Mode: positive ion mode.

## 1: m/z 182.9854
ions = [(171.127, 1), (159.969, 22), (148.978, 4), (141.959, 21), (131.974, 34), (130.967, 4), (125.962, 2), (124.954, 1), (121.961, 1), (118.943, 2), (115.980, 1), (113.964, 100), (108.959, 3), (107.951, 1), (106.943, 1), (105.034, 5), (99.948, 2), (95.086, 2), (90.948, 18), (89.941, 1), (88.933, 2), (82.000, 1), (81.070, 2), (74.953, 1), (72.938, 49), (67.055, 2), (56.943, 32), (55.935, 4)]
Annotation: Likely inorganic or metal-containing ion. RT = 38 s

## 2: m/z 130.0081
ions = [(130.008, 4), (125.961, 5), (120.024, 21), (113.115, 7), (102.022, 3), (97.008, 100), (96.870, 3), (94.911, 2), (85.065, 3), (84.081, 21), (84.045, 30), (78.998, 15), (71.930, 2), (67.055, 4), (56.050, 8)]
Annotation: Likely aluminium adduct ion: AlC3H5NO3+. RT = 40 s

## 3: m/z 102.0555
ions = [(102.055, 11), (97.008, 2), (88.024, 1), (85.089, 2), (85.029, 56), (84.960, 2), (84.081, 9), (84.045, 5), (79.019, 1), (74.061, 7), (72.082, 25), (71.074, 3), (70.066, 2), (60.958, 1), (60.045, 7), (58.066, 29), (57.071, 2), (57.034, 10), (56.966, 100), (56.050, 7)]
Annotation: Likely formula C4H7NO2 ([M+H]+, ion C4H8NO2+). Much of the strong signal is not assigned to this ion. RT = 40 s

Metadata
Species: Mus musculus
Acquired on: Q Exactive
Preparation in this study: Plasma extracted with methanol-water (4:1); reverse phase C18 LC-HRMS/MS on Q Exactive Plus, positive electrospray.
This injection: extract: methanol-water (4:1); strain: C57Bl/6j; method: C18 positive, Q Exactive Plus; material: blood plasma; health: healthy; treatment: prebiotic
Title: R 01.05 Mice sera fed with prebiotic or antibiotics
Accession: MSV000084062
